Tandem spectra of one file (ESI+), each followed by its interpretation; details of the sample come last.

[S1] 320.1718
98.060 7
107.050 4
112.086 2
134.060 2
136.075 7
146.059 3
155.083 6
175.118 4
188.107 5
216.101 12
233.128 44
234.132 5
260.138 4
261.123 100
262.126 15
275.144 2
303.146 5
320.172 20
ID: [M+H]+ of C15H21N5O3; a weak lead is N=C(N)NCCCC1NC(=O)C(Cc2ccc(O)cc2)NC1=O or something close to it. Retention 1.7 min.
Fragment ions: 98.060 = C5H8NO+ | 107.050 = C7H7O+ | 136.075 = C8H10NO+ | 155.083 = C7H11N2O2+ | 188.107 = C12H14NO+ | 233.128 = C13H17N2O2+ loss of C2H5N3O | 261.123 = C14H17N2O3+ loss of CH5N3 | 303.146 = C15H19N4O3+ loss of NH3 | 320.172 = C15H22N5O3+ (precursor)
Chance of each structure for C15H21N5O3 [M+H]+: N=C(N)NCCCC1NC(=O)C(Cc2ccc(O)cc2)NC1=O (0.67) | none of these (0.33)

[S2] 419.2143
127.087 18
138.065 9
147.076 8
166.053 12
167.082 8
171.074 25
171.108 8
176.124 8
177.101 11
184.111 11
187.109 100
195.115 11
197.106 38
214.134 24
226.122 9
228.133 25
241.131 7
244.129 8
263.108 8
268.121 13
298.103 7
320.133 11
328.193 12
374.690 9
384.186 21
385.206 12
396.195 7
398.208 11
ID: Small ions: 147.076 C5H11N2O3+, 127.087 C6H11N2O+. Retention 2.0 min.

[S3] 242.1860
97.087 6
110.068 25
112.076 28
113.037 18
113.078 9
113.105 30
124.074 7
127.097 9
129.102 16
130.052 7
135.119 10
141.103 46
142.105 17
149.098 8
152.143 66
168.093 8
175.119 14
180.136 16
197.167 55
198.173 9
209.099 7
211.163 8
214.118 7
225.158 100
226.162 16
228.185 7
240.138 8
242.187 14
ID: Ion formula probably C12H24N3O2+. This scan alone may not settle the call. Retention 2.3 min.

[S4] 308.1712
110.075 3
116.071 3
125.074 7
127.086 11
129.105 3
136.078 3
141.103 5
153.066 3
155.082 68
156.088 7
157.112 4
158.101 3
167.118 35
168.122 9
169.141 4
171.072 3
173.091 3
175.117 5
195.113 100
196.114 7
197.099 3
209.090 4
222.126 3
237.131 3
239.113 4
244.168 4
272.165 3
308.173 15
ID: Unassigned. Retention 2.2 min.

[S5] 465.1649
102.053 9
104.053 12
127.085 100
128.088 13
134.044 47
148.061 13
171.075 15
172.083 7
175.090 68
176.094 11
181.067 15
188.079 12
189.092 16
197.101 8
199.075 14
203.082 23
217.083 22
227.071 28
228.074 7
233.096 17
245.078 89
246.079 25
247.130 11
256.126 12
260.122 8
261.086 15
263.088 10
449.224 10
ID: Likely formula C17H28N4O9S ([M+H]+, ion C17H29N4O9S+). Class: Polypeptides. Retention 1.8 min.
Fragment ions: 104.053 = C4H10NS+ | 148.061 = C5H10NO4+ | 175.090 = C7H15N2OS+ | 181.067 = C8H11N3S+• | 189.092 = C12H13O2+ | 197.101 = C7H17O6+ | 203.082 = C11H11N2O2+ | 217.083 = C8H13N2O5+ | 245.078 = C9H13N2O6+ | 247.130 = C10H19N2O5+ | 260.122 = C14H18N3S+ | 261.086 = C5H17N4O6S+ | 263.088 = C9H15N2O7+
Chance of each structure for C17H28N4O9S [M+H]+: CSCCC(NC(=O)C(C)N)C(=O)NC(CCC(=O)O)C(=O)NC(CC(=O)O)C(=O)O (in silico) (0.22) | none of these (0.78)

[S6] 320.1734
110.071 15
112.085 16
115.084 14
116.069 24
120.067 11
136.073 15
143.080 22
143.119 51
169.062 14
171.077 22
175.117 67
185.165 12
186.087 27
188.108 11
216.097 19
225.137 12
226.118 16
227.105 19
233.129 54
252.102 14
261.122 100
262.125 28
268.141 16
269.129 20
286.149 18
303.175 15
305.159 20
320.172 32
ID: Ion formula probably C15H22N5O3+. This scan alone may not settle the call. Retention 1.8 min.
Fragment ions: 110.071 = C5H8N3+ | 120.067 = C7H8N2+• | 143.119 = C7H15N2O+ | 171.077 = C7H11N2O3+ | 186.087 = C7H12N3O3+ | 188.108 = C12H14NO+ | 225.137 = C12H19NO3+• | 226.118 = C10H16N3O3+ loss of C5H6N2 | 227.105 = C13H13N3O+• | 233.129 = C13H17N2O2+ loss of C2H5N3O | 252.102 = C14H12N4O+• | 268.141 = C11H18N5O3+ loss of C4H4 | 320.172 = C15H22N5O3+ (precursor)

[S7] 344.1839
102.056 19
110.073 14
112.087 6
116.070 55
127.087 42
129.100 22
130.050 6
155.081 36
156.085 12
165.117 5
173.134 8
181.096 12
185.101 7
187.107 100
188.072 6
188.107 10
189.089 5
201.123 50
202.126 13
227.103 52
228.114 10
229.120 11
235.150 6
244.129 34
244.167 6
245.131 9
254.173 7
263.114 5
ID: Ion formula probably C15H26N3O6+. Retention 2.1 min.
Fragment ions: 102.056 = C4H8NO2+ | 112.087 = C5H10N3+ | 116.070 = C5H10NO2+ | 127.087 = C6H11N2O+ | 130.050 = C5H8NO3+ | 155.081 = C7H11N2O2+ | 187.107 = C8H15N2O3+ | 188.072 = C11H10NO2+ | 188.107 = C12H14NO+ | 201.123 = C9H17N2O3+ | 227.103 = C10H15N2O4+ | 228.114 = C13H14N3O+ | 229.120 = C10H17N2O4+ | 244.129 = C10H18N3O4+ | 244.167 = C11H22N3O3+ | 254.173 = C14H24NO3+ loss of CH2N2O3

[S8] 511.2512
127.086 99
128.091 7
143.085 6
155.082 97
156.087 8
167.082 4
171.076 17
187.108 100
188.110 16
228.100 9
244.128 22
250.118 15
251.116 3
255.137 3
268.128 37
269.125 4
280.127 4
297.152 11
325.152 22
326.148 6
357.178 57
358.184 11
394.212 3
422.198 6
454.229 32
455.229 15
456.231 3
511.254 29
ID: [M+H]+ of C22H34N6O8; a weak lead is CC(NC(=O)C1CCCN1C(=O)CNC(=O)C1CC(O)CN1C(=O)C1CCCN1C(=O)CN)C(=O)O or something close to it. Class: Polypeptides. Retention 1.8 min.
Fragment ions: 127.086 = C6H11N2O+ | 143.085 = C11H11+ | 155.082 = C7H11N2O2+ | 171.076 = C7H11N2O3+ | 187.108 = C8H15N2O3+ | 250.118 = C12H16N3O3+ | 325.152 = C14H21N4O5+ | 357.178 = C15H25N4O6+ | 454.229 = C20H32N5O7+ loss of C2H3NO | 455.229 = C21H33N3O8+• | 511.254 = C22H35N6O8+ (precursor)
Chance of each structure for C22H34N6O8 [M+H]+: CC(NC(=O)C1CCCN1C(=O)CNC(=O)C1CC(O)CN1C(=O)C1CCCN1C(=O)CN)C(=O)O (0.57) | none of these (0.43)

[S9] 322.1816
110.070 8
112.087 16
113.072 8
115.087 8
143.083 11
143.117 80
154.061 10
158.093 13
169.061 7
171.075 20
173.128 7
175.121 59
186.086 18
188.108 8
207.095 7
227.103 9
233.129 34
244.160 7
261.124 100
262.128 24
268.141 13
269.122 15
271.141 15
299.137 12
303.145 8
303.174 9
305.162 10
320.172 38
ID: Small ions: 115.087 C5H11N2O+. Retention 1.8 min.

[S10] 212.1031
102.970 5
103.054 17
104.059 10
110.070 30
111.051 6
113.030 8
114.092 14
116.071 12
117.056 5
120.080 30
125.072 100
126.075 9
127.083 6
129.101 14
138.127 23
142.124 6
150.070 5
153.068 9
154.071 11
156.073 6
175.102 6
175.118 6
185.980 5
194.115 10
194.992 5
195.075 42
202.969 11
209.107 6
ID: Likely formula C9H13N3O3 ([M+H]+, ion C9H14N3O3+). Class: Carboxylic acids and derivatives. This scan alone may not settle the call. Retention 2.0 min.
Fragment ions: 103.054 = C8H7+ | 114.092 = C6H12NO+ loss of C3H2N2O2 | 116.071 = C5H10NO2+ loss of C4H4N2O | 125.072 = C6H9N2O+ loss of C3H5NO2 | 129.101 = C6H13N2O+ loss of C3HNO2

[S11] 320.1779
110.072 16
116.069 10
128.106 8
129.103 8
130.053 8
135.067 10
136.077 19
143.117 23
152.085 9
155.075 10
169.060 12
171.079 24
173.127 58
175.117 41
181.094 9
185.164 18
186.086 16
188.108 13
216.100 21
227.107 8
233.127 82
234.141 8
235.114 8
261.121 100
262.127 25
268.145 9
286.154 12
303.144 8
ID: Small ions: 136.077 C8H10NO+, 129.103 C6H13N2O+. Possible markers: 136.077 (tyrosine immonium). Retention 1.9 min.

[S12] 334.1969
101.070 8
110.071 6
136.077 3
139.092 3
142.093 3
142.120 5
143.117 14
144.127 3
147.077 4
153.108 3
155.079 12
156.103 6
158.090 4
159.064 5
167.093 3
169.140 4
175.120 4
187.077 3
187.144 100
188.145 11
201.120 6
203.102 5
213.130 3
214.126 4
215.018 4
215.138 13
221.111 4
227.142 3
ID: Likely formula C14H27N3O6 ([M+H]+, ion C14H28N3O6+). Class: Polypeptides. This scan alone may not settle the call. Retention 2.1 min.
Fragment ions: 110.071 = C5H8N3+ | 147.077 = C5H11N2O3+ | 156.103 = C8H14NO2+ | 187.144 = C9H19N2O2+ | 203.102 = C8H15N2O4+ | 215.138 = C10H19N2O3+
Chance of each structure for C14H27N3O6 [M+H]+: Leu-Thr-Thr, CC(C)CC(N)C(=O)NC(C(=O)NC(C(=O)O)C(C)O)C(C)O (0.09) | Ile-Thr-Thr, CCC(C)C(N)C(=O)NC(C(=O)NC(C(=O)O)C(C)O)C(C)O (0.03) | Thr-Ile-Thr, CCC(C)C(NC(=O)C(N)C(C)O)C(=O)NC(C(=O)O)C(C)O (0.03) | none of these (0.85)

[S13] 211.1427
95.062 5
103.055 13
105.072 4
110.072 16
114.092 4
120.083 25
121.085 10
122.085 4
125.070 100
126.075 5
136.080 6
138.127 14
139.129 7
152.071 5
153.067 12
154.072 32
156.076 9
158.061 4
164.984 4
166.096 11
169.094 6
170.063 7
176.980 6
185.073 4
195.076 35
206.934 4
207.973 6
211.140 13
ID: [M+H]+ of C11H18N2O2; a weak lead is Cyclo(proline-leucine), CC(C)CC1NC(=O)C2CCCN2C1=O or something close to it. Class: Carboxylic acids and derivatives. Retention 2.0 min.
Fragment ions: 103.055 = C8H7+ | 114.092 = C6H12NO+ loss of C5H7NO | 125.070 = C6H9N2O+ loss of C5H10O | 152.071 = C8H10NO2+ loss of C3H9N | 153.067 = C7H9N2O2+ loss of C4H10
Chance of each structure for C11H18N2O2 [M+H]+: Cyclo(proline-leucine), CC(C)CC1NC(=O)C2CCCN2C1=O (0.68) | none of these (0.32)

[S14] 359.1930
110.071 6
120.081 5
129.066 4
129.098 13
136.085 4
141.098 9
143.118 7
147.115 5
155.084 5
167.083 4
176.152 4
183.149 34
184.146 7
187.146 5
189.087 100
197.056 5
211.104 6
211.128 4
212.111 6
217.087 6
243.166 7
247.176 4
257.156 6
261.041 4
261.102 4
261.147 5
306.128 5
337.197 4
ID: Ion formula probably C18H28N2NaO4+. This scan alone may not settle the call. Retention 2.3 min.
Fragment ions: 120.081 = C8H10N+ | 143.118 = C7H15N2O+ | 183.149 = C10H19N2O+ | 189.087 = C7H13N2O4+ | 211.104 = C8H16N2NaO3+ | 217.087 = C13H13O3+ | 243.166 = C10H24N2NaO3+

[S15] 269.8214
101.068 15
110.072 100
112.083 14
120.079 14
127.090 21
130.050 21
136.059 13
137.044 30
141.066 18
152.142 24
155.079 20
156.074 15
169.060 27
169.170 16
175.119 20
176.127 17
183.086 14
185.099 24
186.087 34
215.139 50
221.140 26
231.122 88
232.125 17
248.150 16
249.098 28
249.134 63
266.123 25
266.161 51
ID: No confident match or formula. Retention 1.9 min.

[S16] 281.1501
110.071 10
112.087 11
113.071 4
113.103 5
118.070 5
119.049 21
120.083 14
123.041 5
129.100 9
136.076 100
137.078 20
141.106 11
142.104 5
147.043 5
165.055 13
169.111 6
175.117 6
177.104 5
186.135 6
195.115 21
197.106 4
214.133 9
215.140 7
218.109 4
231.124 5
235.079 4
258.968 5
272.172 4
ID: Likely formula C14H20N2O4 ([M+H]+, ion C14H21N2O4+). This scan alone may not settle the call. Retention 2.5 min.
Fragment ions: 119.049 = C8H7O+ | 136.076 = C8H10NO+ | 147.043 = C9H7O2+ | 165.055 = C9H9O3+ | 197.106 = C13H13N2+ loss of CH8O4 | 215.140 = C10H19N2O3+ loss of C4H2O
Chance of each structure for C14H20N2O4 [M+H]+: Tyrosyl-Valine, CC(C)C(NC(=O)C(N)Cc1ccc(O)cc1)C(=O)O (0.06) | CCCC(N)C(=O)NC(Cc1ccc(O)cc1)C(=O)O (0.05) | CCCC(NC(=O)C(N)Cc1ccc(O)cc1)C(=O)O (in silico) (0.03) | none of these (0.86)

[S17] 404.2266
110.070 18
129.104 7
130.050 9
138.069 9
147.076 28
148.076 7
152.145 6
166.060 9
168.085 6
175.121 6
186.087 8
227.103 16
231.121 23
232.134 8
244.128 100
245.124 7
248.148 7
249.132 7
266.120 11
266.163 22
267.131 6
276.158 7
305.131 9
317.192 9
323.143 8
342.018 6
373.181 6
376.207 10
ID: Small ions: 147.076 C5H11N2O3+, 130.050 C5H8NO3+. Retention 1.9 min.

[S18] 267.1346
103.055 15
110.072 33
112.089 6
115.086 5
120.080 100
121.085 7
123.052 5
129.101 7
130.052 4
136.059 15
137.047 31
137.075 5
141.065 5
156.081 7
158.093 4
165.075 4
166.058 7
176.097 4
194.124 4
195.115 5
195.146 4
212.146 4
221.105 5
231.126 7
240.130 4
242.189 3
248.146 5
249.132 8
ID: Small ions: 115.086 C5H11N2O+, 103.055 C8H7+. Ranked ion formulas (unconfirmed): C13H19N2O4+, score 0.14. Retention 1.9 min.

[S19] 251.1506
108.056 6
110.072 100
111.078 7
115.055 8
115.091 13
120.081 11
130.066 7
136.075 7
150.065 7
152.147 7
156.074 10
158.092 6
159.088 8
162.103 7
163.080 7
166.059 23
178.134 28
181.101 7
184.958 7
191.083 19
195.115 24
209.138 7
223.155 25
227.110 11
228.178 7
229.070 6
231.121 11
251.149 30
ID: Ion formula probably C12H19N4O2+. Retention 2.3 min.
Fragment ions: 108.056 = C5H6N3+ | 110.072 = C5H8N3+ | 115.055 = C9H7+ | 120.081 = C8H10N+ | 130.066 = C9H8N+ | 136.075 = C8H10NO+ | 158.092 = C6H12N3O2+ loss of C6H7N | 159.088 = C5H11N4O2+ loss of C7H8 | 162.103 = C9H12N3+ loss of C3H7NO2 | 178.134 = C10H16N3+ loss of C2H3NO2 | 223.155 = C11H19N4O+ loss of CO
Chance of each structure: Histidinyl-Isoleucine, CCC(C)C(NC(=O)C(N)Cc1c[nH]cn1)C(=O)O as [M+H-H2O]+ (0.19) | Histidinyl-Leucine, CC(C)CC(NC(=O)C(N)Cc1c[nH]cn1)C(=O)O as [M+H-H2O]+ (0.11) | Cyclo(histidyl-leucyl), CC(C)CC1NC(=O)C(Cc2cnc[nH]2)NC1=O as [M+H]+ (0.03) | none of these (0.67)

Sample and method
MS platform: maXis
Run type: medium control
Medium: BHI with XAD16
Method: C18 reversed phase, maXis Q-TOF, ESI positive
Extract: methanol-water (4:1)
Project: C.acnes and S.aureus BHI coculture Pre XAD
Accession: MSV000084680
